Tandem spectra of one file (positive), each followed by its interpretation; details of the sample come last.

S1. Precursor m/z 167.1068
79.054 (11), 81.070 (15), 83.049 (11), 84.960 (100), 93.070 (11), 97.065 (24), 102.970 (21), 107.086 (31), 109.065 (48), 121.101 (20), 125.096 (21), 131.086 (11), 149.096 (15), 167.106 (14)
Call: Likely formula C10H14O2 ([M+H]+, ion C10H15O2+). Eluted at 2.6 min.
Peak assignments: 79.054: C6H7+; 81.070: C6H9+; 83.049: C5H7O+; 93.070: C7H9+; 97.065: C6H9O+; 107.086: C8H11+; 109.065: C7H9O+; 121.101: C9H13+; 125.096: C8H13O+; 131.086: C10H11+; 149.096: C10H13O+; 167.106: C10H15O2+ (precursor)

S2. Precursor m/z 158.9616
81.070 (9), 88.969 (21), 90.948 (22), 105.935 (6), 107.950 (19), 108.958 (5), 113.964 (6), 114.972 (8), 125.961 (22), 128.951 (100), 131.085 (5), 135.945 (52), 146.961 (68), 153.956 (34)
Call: Reads as inorganic or metal-containing ion. Eluted at 2.6 min.

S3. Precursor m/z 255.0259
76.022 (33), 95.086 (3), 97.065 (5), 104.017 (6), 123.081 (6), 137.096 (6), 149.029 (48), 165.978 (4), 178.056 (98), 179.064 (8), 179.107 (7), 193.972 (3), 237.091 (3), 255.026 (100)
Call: Tentative composition C10H11N2O2S2+. Eluted at 2.7 min.
Peak assignments: 76.022: C2H6NS+; 97.065: C6H9O+; 104.017: C3H6NOS+; 149.029: C8H7NS+•; 178.056: C9H10N2S+•; 179.064: C9H11N2S+; 255.026: C10H11N2O2S2+ (precursor)

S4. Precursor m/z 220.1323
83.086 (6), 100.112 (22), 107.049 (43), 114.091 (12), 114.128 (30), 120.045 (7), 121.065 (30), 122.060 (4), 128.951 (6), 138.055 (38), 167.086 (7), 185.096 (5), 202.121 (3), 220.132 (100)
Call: Tentative composition C11H19NNaO2+. This ion alone may not settle the call. Eluted at 2.7 min.
Peak assignments: 83.086: C6H11+; 100.112: C6H14N+; 107.049: C7H7O+; 114.091: C6H12NO+; 114.128: C7H16N+; 121.065: C8H9O+; 122.060: C7H8NO+; 202.121: C11H17NNaO+; 220.132: C11H19NNaO2+ (precursor)

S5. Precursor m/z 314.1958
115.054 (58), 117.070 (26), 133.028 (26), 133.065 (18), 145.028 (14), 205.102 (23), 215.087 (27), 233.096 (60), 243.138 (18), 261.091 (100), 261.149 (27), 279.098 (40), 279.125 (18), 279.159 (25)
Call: Likely formula C16H24O5 ([M+NH4]+, ion C16H28NO5+). Eluted at 2.7 min.
Peak assignments: 115.054: C9H7+; 117.070: C9H9+; 133.028: C8H5O2+; 133.065: C9H9O+; 145.028: C9H5O2+; 243.138: C16H19O2+; 261.149: C16H21O3+; 279.159: C16H23O4+

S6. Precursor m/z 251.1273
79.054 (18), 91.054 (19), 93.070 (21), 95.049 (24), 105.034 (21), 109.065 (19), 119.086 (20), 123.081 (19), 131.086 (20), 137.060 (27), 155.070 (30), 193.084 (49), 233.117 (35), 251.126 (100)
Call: Ion formula C14H19O4+; adduct and structure open. Eluted at 2.7 min.
Peak assignments: 79.054: C6H7+; 91.054: C7H7+; 93.070: C7H9+; 95.049: C6H7O+; 105.034: C7H5O+; 109.065: C7H9O+; 119.086: C9H11+; 131.086: C10H11+; 137.060: C8H9O2+; 155.070: C8H11O3+; 233.117: C14H17O3+; 251.126: C14H19O4+ (precursor)

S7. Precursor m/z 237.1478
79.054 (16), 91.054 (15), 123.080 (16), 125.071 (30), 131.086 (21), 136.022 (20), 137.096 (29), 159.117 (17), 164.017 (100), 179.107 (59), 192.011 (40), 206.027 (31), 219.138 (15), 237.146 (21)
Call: Tentative composition C14H21O3+. Eluted at 2.8 min.
Peak assignments: 79.054: C6H7+; 91.054: C7H7+; 131.086: C10H11+; 137.096: C9H13O+; 159.117: C12H15+; 179.107: C11H15O2+; 219.138: C14H19O2+

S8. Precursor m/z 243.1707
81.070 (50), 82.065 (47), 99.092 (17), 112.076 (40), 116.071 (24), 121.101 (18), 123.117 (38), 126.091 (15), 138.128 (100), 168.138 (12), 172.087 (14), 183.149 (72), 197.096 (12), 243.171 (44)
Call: Likely formula C12H22N2O3 ([M+H]+, ion C12H23N2O3+). Eluted at 2.8 min.
Peak assignments: 81.070: C6H9+; 82.065: C5H8N+; 99.092: C5H11N2+; 112.076: C6H10NO+; 116.071: C5H10NO2+; 121.101: C9H13+; 123.117: C9H15+; 126.091: C7H12NO+; 138.128: C9H16N+; 168.138: C10H18NO+; 183.149: C10H19N2O+; 243.171: C12H23N2O3+ (precursor)

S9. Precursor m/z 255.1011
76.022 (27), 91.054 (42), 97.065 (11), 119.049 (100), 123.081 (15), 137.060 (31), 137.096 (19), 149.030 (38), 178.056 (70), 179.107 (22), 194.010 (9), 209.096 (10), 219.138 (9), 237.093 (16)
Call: Likely formula C16H14O3 ([M+H]+, ion C16H15O3+). Eluted at 2.8 min.
Peak assignments: 91.054: C7H7+; 97.065: C6H9O+; 119.049: C8H7O+; 137.060: C8H9O2+; 209.096: C15H13O+; 237.093: C16H13O2+

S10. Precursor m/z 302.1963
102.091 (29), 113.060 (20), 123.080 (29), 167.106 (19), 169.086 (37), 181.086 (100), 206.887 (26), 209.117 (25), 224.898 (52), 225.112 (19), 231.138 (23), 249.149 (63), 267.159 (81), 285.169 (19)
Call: Ion formula C15H28NO5+; adduct and structure open. Eluted at 2.8 min.
Peak assignments: 113.060: C6H9O2+; 167.106: C10H15O2+; 169.086: C9H13O3+; 209.117: C12H17O3+; 225.112: C12H17O4+; 231.138: C15H19O2+; 249.149: C15H21O3+; 267.159: C15H23O4+; 285.169: C15H25O5+

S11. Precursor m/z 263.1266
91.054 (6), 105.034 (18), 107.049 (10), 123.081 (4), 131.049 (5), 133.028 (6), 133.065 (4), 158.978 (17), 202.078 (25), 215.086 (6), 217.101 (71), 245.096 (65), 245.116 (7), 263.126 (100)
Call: Tentative composition C15H19O4+. A better scan would help confirm this. Much of the strong signal is not assigned to this ion. Eluted at 2.8 min.

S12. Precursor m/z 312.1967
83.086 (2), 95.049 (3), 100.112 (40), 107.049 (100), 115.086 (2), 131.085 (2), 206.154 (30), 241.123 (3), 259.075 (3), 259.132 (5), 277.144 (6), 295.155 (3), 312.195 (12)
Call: Likely formula C20H25NO2 ([M+H]+, ion C20H26NO2+). Eluted at 2.8 min.
Peak assignments: 100.112: C6H14N+; 107.049: C7H7O+; 206.154: C13H20NO+; 312.195: C20H26NO2+ (precursor)

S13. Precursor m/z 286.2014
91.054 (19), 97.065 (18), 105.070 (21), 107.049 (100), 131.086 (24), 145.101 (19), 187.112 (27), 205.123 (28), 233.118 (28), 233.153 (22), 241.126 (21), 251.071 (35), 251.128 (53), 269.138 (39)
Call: Likely formula C15H24O4 ([M+NH4]+, ion C15H28NO4+). Eluted at 2.9 min.
Peak assignments: 91.054: C7H7+; 97.065: C6H9O+; 105.070: C8H9+; 107.049: C7H7O+; 131.086: C10H11+; 145.101: C11H13+; 187.112: C13H15O+; 205.123: C13H17O2+; 233.153: C15H21O2+

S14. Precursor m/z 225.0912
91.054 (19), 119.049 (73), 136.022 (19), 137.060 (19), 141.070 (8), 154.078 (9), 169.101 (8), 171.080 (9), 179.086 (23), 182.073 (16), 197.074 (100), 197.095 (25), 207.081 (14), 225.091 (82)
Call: Ion formula C15H13O2+; adduct and structure open. Eluted at 2.9 min.
Peak assignments: 91.054: C7H7+; 119.049: C8H7O+; 137.060: C8H9O2+; 141.070: C11H9+; 169.101: C13H13+; 171.080: C12H11O+; 179.086: C14H11+; 182.073: C13H10O+•; 197.095: C14H13O+; 207.081: C15H11O+; 225.091: C15H13O2+ (precursor)

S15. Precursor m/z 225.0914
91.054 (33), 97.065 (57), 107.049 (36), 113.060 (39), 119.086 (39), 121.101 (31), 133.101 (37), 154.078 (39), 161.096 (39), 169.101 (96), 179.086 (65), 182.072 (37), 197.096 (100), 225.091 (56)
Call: Ion formula C15H13O2+; adduct and structure open. Eluted at 3.0 min.

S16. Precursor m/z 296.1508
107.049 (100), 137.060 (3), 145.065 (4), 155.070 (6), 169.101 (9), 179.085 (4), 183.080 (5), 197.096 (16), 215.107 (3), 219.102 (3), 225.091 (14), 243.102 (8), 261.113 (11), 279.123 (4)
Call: Tentative composition C15H22NO5+. Eluted at 3.0 min.
Peak assignments: 107.049: C7H7O+; 145.065: C10H9O+; 155.070: C8H11O3+; 169.101: C13H13+; 183.080: C13H11O+; 197.096: C14H13O+; 225.091: C15H13O2+; 243.102: C15H15O3+; 261.113: C15H17O4+; 279.123: C15H19O5+

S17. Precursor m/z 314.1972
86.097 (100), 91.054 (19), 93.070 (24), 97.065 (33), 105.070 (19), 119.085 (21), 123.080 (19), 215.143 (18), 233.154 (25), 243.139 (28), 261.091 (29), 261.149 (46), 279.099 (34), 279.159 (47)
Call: Tentative composition C16H28NO5+. Eluted at 3.0 min.
Peak assignments: 91.054: C7H7+; 93.070: C7H9+; 97.065: C6H9O+; 105.070: C8H9+; 119.085: C9H11+; 215.143: C15H19O+; 233.154: C15H21O2+; 243.139: C16H19O2+; 261.149: C16H21O3+; 279.159: C16H23O4+

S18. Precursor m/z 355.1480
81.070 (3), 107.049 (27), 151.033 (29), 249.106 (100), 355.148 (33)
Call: Likely formula C20H22N2O2S ([M+H]+, ion C20H23N2O2S+). Eluted at 3.0 min.
Peak assignments: 107.049: C7H7O+; 151.033: C7H7N2S+; 249.106: C13H17N2OS+; 355.148: C20H23N2O2S+ (precursor)

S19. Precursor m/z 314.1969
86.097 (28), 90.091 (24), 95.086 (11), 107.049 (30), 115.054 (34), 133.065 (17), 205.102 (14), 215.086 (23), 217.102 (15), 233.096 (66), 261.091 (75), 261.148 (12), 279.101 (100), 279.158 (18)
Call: Tentative composition C16H28NO5+. Much of the strong signal is not assigned to this ion. Eluted at 3.0 min.

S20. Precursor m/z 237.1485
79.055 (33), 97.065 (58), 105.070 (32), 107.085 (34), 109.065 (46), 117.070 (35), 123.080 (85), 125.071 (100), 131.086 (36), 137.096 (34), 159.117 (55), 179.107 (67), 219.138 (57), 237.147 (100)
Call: Ion formula C14H21O3+; adduct and structure open. Eluted at 3.0 min.
Peak assignments: 79.055: C6H7+; 97.065: C6H9O+; 105.070: C8H9+; 107.085: C8H11+; 109.065: C7H9O+; 117.070: C9H9+; 131.086: C10H11+; 137.096: C9H13O+; 159.117: C12H15+; 179.107: C11H15O2+; 219.138: C14H19O2+; 237.147: C14H21O3+ (precursor)

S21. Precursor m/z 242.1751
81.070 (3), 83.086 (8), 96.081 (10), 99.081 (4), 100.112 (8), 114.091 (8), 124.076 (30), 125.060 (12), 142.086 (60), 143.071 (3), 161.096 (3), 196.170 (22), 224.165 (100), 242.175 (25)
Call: Tentatively 7-(cyclohexylamino)-7-oxoheptanoic acid, O=C(O)CCCCCC(=O)NC1CCCCC1 (C13H23NO3, [M+H]+). Eluted at 3.1 min.
Possible structures for C13H23NO3 [M+H]+ (probability): 7-(cyclohexylamino)-7-oxoheptanoic acid, O=C(O)CCCCCC(=O)NC1CCCCC1 0.59; other 0.41
Peak assignments: 83.086: C6H11+; 96.081: C6H10N+; 99.081: C6H11O+; 100.112: C6H14N+; 114.091: C6H12NO+; 124.076: C7H10NO+; 125.060: C7H9O2+; 142.086: C7H12NO2+; 196.170: C12H22NO+; 224.165: C13H22NO2+; 242.175: C13H24NO3+ (precursor)

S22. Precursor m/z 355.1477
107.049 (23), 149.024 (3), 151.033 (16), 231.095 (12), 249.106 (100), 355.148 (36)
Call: Likely formula C20H22N2O2S ([M+H]+, ion C20H23N2O2S+). Eluted at 3.1 min.
Peak assignments: 107.049: C7H7O+; 151.033: C7H7N2S+; 231.095: C13H15N2S+; 249.106: C13H17N2OS+; 355.148: C20H23N2O2S+ (precursor)

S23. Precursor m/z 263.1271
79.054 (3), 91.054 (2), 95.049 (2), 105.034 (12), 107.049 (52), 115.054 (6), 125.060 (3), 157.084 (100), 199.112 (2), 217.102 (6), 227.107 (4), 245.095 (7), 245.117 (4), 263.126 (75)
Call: Tentative composition C13H20NaO4+. Eluted at 3.1 min.
Peak assignments: 105.034: C7H5O+; 107.049: C7H7O+; 115.054: C9H7+; 157.084: C6H14NaO3+; 263.126: C13H20NaO4+ (precursor)

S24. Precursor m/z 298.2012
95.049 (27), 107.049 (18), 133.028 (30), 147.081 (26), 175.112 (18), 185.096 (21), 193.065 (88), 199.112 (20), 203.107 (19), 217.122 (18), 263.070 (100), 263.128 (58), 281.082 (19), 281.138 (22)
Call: Likely formula C16H24O4 ([M+NH4]+, ion C16H28NO4+). Eluted at 3.2 min.
Peak assignments: 95.049: C6H7O+; 107.049: C7H7O+; 133.028: C8H5O2+; 147.081: C10H11O+; 185.096: C13H13O+; 199.112: C14H15O+; 203.107: C13H15O2+; 217.122: C14H17O2+

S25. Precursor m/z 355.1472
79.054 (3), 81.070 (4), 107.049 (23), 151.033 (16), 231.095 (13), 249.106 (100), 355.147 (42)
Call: Likely formula C20H22N2O2S ([M+H]+, ion C20H23N2O2S+). Eluted at 3.2 min.
Peak assignments: 107.049: C7H7O+; 151.033: C7H7N2S+; 231.095: C13H15N2S+; 249.106: C13H17N2OS+; 355.147: C20H23N2O2S+ (precursor)

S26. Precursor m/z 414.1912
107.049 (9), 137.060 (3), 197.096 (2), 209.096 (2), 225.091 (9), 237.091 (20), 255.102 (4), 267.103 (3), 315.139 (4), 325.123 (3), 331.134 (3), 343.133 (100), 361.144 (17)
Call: [M+NH4]+ of C23H24O6; a weak lead is OCc1cc(CO)c(O)c(Cc2cc(Cc3cccc(CO)c3O)ccc2O)c1 or something close to it. Eluted at 3.2 min.
Peak assignments: 107.049: C7H7O+; 225.091: C15H13O2+; 237.091: C16H13O2+; 343.133: C23H19O3+; 361.144: C23H21O4+

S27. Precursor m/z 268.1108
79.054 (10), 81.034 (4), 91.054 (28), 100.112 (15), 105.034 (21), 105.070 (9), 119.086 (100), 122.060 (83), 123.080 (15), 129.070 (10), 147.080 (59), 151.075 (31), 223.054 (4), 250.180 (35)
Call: By mass alone: 129.070 C10H9+, 119.086 C9H11+, 105.070 C8H9+, 100.112 C6H14N+, 91.054 C7H7+, 79.054 C6H7+. Commonly read as 91.054 (benzyl or tropylium), though other structures fit. Formula candidates: C12H18N3O2S+ (90% of fragment height). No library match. Eluted at 3.2 min.

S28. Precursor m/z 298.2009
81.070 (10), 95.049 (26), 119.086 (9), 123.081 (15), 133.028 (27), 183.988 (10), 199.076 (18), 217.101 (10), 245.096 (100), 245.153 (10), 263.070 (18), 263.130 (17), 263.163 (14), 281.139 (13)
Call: Likely formula C16H24O4 ([M+NH4]+, ion C16H28NO4+). Much of the strong signal is not assigned to this ion. Eluted at 3.3 min.

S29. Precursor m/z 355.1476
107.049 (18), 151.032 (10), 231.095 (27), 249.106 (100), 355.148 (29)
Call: Likely formula C20H22N2O2S ([M+H]+, ion C20H23N2O2S+). Eluted at 3.3 min.
Peak assignments: 107.049: C7H7O+; 151.032: C7H7N2S+; 231.095: C13H15N2S+; 249.106: C13H17N2OS+; 355.148: C20H23N2O2S+ (precursor)

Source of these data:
Source: Marinobacter
MS platform: Q Exactive
Preparation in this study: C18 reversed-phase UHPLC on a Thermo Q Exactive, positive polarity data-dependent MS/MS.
Run details: treatment: iron 3 mM
Study: Bacterial inhibitory zone exp 20190118
